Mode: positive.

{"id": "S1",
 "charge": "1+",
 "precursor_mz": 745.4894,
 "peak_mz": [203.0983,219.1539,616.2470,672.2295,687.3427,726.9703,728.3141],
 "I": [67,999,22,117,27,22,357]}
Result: Tentative composition C44H65N4O6+. This ion alone may not settle the call. Some main peaks are unassigned, so the spectrum may be mixed. Observed at 677 s.

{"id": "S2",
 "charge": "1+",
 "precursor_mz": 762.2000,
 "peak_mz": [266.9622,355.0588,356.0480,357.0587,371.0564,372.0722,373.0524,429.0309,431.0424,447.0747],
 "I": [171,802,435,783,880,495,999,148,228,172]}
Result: Reads as siloxane background ion. A better scan would help confirm this. Observed at 1081 s.

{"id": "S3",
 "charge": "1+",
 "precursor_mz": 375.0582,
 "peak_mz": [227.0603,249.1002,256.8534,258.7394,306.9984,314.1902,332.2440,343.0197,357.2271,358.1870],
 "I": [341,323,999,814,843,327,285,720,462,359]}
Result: Tentative composition C9H22NaO10P2+. This ion alone may not settle the call. Observed at 141 s.

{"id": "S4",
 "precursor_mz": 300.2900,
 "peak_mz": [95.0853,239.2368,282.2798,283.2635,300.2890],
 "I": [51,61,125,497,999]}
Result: Mass differences fit NH3 to 283.2635, H2O to 282.2798. Likely formula C18H37NO2 ([M+H]+, ion C18H38NO2+). Observed at 541 s.
Ranked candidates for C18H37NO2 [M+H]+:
  Palmitoylethanolamide, CCCCCCCCCCCCCCCC(=O)NCCO (0.19)
  not listed (0.81)

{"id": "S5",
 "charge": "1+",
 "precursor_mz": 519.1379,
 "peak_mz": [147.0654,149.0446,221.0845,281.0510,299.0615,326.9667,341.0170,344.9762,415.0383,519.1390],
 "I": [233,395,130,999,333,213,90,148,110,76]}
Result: Low-mass fragments fit 149.0446 C5H9O5+, 147.0654 C6H11O4+. Formula: undetermined. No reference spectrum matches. Observed at 1127 s.

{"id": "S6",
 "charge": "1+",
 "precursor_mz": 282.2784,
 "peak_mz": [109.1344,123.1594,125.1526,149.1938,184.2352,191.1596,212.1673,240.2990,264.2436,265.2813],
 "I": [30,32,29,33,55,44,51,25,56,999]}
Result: Tentative composition C18H36NO+. A better scan would help confirm this. Observed at 1407 s.

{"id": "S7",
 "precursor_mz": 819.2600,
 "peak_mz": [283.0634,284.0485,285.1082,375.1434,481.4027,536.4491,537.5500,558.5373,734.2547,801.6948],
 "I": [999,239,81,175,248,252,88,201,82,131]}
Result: Tentative composition C44H44NaO14+. Observed at 831 s.

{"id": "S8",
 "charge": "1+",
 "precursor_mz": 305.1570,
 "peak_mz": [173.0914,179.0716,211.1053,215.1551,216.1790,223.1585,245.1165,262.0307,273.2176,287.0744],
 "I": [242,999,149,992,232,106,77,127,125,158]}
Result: Composition C12H26NaO7+; not identified further. This ion alone may not settle the call. Observed at 148 s.

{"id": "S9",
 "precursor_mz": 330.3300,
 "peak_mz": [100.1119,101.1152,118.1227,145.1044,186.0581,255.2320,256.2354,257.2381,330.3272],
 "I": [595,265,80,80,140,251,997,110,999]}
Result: Low-mass fragments fit 118.1227 C6H16NO+, 100.1119 C6H14N+. Formula: undetermined. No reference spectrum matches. Observed at 658 s.

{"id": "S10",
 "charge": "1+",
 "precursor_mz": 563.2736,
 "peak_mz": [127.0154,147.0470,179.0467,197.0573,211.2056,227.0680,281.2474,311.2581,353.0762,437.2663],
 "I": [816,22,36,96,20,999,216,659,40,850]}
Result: Tentative formulas, best first: C23H49O11P2+ (score 0.30, explains 95%). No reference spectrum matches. Observed at 427 s.

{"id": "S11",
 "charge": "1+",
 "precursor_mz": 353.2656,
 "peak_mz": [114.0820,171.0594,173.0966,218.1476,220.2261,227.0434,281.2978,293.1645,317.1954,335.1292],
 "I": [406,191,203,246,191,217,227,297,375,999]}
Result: Tentative composition C19H38NaO4+. This ion alone may not settle the call. Some main peaks are unassigned, so the spectrum may be mixed. Observed at 585 s.

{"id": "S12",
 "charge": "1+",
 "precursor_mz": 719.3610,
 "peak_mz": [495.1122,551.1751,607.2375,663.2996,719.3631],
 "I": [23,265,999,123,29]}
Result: Mass differences fit C4H8 to 663.2996. Tentative formulas, best first: C38H55O13+ (score 0.29, explains 95%). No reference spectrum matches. Observed at 661 s.

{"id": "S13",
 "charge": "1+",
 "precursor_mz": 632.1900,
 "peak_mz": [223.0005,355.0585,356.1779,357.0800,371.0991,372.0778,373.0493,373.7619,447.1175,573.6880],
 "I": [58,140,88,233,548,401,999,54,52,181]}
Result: Reads as siloxane background ion. A better scan would help confirm this. Observed at 800 s.

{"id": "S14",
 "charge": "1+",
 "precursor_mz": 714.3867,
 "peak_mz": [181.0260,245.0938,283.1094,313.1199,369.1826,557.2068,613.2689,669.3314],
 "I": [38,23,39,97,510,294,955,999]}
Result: Mass differences fit C2H7N to 669.3314. Tentative formulas, best first: C30H61NNaO16+ (score 0.18, explains 95%). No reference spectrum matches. Observed at 494 s.

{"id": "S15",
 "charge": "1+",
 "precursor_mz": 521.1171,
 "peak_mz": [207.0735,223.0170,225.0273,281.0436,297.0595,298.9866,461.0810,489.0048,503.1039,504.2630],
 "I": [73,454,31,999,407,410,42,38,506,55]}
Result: Formula: undetermined. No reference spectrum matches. Observed at 744 s.

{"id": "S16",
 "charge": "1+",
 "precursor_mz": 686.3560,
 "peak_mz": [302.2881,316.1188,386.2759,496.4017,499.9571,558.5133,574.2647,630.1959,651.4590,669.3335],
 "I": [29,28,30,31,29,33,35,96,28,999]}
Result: Formula: undetermined. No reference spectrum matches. Observed at 528 s.

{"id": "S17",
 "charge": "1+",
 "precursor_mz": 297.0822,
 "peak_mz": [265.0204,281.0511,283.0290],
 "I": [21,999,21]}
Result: Reads as siloxane background ion. Observed at 446 s.

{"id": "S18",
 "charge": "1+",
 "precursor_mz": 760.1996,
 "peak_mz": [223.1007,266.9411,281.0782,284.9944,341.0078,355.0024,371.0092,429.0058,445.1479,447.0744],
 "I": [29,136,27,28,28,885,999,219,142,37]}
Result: Reads as siloxane background ion. A better scan would help confirm this. Observed at 1087 s.

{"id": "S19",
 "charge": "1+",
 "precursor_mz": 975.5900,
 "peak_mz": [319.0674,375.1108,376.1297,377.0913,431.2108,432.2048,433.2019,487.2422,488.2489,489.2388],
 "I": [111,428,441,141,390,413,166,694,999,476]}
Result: Tentative composition C58H87O8P2+. What was isolated is the M+2 isotope of that ion. Observed at 372 s.

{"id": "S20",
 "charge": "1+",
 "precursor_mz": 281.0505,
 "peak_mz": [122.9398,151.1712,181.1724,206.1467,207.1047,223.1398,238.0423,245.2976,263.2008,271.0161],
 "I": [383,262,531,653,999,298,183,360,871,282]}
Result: Formula: undetermined. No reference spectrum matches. Observed at 952 s.

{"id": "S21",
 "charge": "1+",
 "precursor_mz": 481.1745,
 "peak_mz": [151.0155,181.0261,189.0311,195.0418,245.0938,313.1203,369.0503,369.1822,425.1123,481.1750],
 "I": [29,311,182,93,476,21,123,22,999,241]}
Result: Mass differences fit C4H8 to 425.1123. Tentative formulas, best first: C20H35O9P2+ (score 0.44, explains 100%); C25H31NaO6P+ (score 0.20, explains 100%). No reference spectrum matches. Observed at 180 s.

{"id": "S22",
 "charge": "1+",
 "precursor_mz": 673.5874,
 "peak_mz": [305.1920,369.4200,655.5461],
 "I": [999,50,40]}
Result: Composition C45H78NaO2+; not identified further. A better scan would help confirm this. Observed at 1749 s.

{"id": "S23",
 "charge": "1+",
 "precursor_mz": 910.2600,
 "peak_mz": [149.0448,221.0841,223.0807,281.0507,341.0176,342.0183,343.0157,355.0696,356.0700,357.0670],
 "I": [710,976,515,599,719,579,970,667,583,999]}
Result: Low-mass fragments fit 149.0448 C5H9O5+. Formula: undetermined. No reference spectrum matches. Observed at 1447 s.

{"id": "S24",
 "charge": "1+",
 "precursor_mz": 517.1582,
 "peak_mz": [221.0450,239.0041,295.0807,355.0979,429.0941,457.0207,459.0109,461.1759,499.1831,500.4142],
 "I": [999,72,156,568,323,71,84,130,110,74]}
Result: Reads as siloxane background ion. A better scan would help confirm this. Observed at 946 s.

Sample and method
Mass spectrometer: LTQ Velos ETD
This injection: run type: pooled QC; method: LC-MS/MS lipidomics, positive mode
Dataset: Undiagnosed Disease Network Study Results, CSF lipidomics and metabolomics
